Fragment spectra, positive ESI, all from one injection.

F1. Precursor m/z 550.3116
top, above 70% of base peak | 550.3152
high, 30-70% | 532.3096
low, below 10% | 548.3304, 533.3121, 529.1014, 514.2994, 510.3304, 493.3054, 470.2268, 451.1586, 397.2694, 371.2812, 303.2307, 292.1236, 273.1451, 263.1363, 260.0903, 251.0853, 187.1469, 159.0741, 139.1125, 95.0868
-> Tentative composition C31H45NNaO6+. A better scan would help confirm this. Observed at 389 s.

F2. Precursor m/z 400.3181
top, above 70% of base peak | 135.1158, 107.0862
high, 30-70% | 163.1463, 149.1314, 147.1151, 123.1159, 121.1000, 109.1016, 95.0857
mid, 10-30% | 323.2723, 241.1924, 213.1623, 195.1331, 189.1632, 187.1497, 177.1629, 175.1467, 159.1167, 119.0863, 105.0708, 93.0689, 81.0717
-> Tentative composition C26H42NO2+. Another ion of the same compound would help confirm this. Confidence 0.75. Observed at 437 s.
Peak assignments: 323.2723 C24H35+ (loss of C2H7NO2); 213.1623 C16H21+; 189.1632 C14H21+; 177.1629 C13H21+; 175.1467 C13H19+; 159.1167 C12H15+; 149.1314 C11H17+; 135.1158 C10H15+; 123.1159 C9H15+; 121.1000 C9H13+; 109.1016 C8H13+; 95.0857 C7H11+; 93.0689 C7H9+

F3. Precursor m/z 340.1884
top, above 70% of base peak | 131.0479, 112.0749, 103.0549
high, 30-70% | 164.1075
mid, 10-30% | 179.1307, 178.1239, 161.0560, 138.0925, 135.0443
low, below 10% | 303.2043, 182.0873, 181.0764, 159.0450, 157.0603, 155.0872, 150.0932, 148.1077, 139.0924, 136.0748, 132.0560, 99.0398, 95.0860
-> Ion formula C21H26NO3+; adduct and structure open. Class: Benzodioxoles. A better scan would help confirm this. Confidence 0.96. Observed at 410 s.
Peak assignments: 179.1307 C11H17NO+•; 164.1075 C10H14NO+; 136.0748 C8H10NO+; 135.0443 C8H7O2+; 131.0479 C9H7O+; 112.0749 C6H10NO+; 95.0860 C7H11+

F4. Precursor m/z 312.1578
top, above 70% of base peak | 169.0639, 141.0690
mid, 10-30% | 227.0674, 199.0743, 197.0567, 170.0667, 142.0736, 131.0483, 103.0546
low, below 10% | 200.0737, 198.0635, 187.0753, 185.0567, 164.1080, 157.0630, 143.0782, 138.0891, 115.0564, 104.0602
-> Ion formula C19H22NO3+; adduct and structure open. Class: Benzodioxoles. A better scan would help confirm this. Confidence 0.98. Observed at 379 s.
Peak assignments: 199.0743 C13H11O2+; 169.0639 C12H9O+; 141.0690 C11H9+; 131.0483 C9H7O+; 103.0546 C8H7+

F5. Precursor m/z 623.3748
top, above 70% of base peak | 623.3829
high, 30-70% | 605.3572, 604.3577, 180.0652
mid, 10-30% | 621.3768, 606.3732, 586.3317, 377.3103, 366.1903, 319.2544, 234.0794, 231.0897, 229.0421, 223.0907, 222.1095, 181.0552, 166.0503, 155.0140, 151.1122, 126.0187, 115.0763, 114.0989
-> Low-mass fragments fit 126.0187 C5H4NO3+. No formula scored well. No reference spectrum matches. Observed at 419 s.

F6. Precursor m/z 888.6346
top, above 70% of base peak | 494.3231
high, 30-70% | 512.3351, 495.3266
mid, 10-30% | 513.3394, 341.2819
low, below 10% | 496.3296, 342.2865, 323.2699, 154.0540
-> Tentative composition C54H88NaO8+. The selected precursor is its M+1 isotope peak. Confidence 0.72. Observed at 441 s.

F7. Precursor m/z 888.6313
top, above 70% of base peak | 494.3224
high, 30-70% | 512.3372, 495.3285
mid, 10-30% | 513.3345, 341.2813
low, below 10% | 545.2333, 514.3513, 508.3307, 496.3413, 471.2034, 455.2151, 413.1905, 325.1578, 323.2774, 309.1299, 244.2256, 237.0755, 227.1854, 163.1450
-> Tentative composition C54H88NaO8+. The selected precursor is its M+1 isotope peak. Confidence 0.58. Observed at 444 s.

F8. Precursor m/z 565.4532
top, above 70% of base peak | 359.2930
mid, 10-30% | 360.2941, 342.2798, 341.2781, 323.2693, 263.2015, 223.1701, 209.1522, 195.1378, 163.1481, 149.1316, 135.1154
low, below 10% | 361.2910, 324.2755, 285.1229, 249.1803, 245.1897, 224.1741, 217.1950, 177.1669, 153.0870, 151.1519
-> Low-mass fragments fit 163.1481 C12H19+, 149.1316 C11H17+. Tentative formulas, best first: C33H61N2O5+ 0.15. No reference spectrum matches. Observed at 439 s.

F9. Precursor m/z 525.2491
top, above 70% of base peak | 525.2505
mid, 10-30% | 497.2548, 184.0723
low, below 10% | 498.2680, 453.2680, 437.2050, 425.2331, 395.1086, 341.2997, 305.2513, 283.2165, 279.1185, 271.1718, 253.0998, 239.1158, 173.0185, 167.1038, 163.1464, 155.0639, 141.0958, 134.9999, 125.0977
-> Mass differences fit CO to 497.2548. No formula scored well. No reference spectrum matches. Observed at 432 s.

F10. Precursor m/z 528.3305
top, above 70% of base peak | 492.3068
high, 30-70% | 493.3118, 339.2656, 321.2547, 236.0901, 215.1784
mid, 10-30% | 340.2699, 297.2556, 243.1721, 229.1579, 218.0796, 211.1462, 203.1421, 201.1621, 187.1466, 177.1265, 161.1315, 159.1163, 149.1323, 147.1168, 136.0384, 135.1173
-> Likely formula C31H45NO6 ([M+H]+, ion C31H46NO6+). Class: Steroids and steroid derivatives. Confidence 0.97. Observed at 388 s.
Structure candidates for C31H45NO6 [M+H]+, most likely first: CC(CCC(=O)Nc1ccc(O)c(C(=O)O)c1)C1CCC2C3CCC4CC(O)CCC4(C)C3CC(O)C12C (in silico), p=18%; CC(CCC(=O)Nc1ccc(O)c(C(=O)O)c1)C1CCC2C3C(O)CC4CC(O)CCC4(C)C3CCC12C, p=6%; not listed, p=76%
Peak assignments: 297.2556 C22H33+; 236.0901 C12H14NO4+; 229.1579 C16H21O+; 218.0796 C12H12NO3+; 215.1784 C16H23+; 203.1421 C14H19O+; 187.1466 C14H19+; 177.1265 C12H17O+; 161.1315 C12H17+; 159.1163 C12H15+; 149.1323 C11H17+; 147.1168 C11H15+; 136.0384 C7H6NO2+; 135.1173 C10H15+

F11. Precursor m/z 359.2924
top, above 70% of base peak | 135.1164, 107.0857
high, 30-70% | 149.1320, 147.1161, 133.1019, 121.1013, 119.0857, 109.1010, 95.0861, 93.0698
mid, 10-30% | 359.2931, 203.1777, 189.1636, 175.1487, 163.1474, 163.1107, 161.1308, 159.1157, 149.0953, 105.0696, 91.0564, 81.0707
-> Tentatively Lithocholic acid, CC(CCC(=O)O)C1CCC2C3CCC4CC(O)CCC4(C)C3CCC12C (C24H40O3, [M+H-H2O]+). Class: Steroids and steroid derivatives. Confidence 0.59. Observed at 438 s.
Structure candidates for C24H40O3 [M+H-H2O]+, most likely first: Lithocholic acid, CC(CCC(=O)O)C1CCC2C3CCC4CC(O)CCC4(C)C3CCC12C, p=59%; CC(CCC(=O)O)C1CCC2C3CCC4CCCC(O)C4(C)C3CCC12C, p=4%; 7alpha-Hydroxy-5beta-cholan-24-oic Acid, CC(CCC(=O)O)C1CCC2C3C(O)CC4CCCCC4(C)C3CCC12C, p=3%; not listed, p=34%
Peak assignments: 359.2931 C24H39O2+ (precursor); 189.1636 C14H21+; 163.1474 C12H19+; 163.1107 C11H15O+; 159.1157 C12H15+; 149.1320 C11H17+; 149.0953 C10H13O+; 147.1161 C11H15+; 135.1164 C10H15+; 121.1013 C9H13+; 119.0857 C9H11+; 109.1010 C8H13+; 107.0857 C8H11+; 105.0696 C8H9+; 95.0861 C7H11+; 93.0698 C7H9+

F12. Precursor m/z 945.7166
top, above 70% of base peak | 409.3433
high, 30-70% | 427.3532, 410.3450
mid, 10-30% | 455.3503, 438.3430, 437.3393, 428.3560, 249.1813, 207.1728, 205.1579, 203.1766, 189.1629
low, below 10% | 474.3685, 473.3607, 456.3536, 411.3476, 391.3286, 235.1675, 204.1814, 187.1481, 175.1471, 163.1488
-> Ion formula C60H97O8+; adduct and structure open. Observed at 421 s.

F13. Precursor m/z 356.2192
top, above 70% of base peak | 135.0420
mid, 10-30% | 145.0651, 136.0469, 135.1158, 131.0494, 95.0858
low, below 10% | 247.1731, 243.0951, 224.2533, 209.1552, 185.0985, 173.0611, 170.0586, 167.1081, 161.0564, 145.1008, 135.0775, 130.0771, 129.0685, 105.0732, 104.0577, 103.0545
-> Tentative composition C22H30NO3+. Some main peaks are unassigned, so the spectrum may be mixed. Observed at 433 s.

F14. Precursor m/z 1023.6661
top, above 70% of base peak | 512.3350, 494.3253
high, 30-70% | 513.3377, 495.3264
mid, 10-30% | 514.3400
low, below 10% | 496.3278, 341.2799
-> Tentative composition C62H91N2O10+. Class: Steroids and steroid derivatives. Confidence 0.90. Observed at 441 s.
Peak assignments: 512.3350 C31H46NO5+; 494.3253 C31H44NO4+; 341.2799 C19H37N2O3+

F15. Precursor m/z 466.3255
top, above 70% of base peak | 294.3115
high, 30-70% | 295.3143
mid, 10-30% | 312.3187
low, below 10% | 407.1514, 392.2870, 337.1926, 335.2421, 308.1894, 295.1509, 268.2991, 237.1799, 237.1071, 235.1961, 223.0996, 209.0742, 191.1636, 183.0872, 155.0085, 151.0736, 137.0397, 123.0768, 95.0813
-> Ion formula C23H49NO6P+; adduct and structure open. A better scan would help confirm this. Observed at 450 s.

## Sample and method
The study covers: Homo sapiens, Bacteria
Acquired on: Orbitrap Fusion
Preparation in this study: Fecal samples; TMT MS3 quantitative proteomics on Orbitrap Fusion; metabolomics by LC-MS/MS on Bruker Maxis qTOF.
Title: UC Severity Multiomics MSV000082094
Accession: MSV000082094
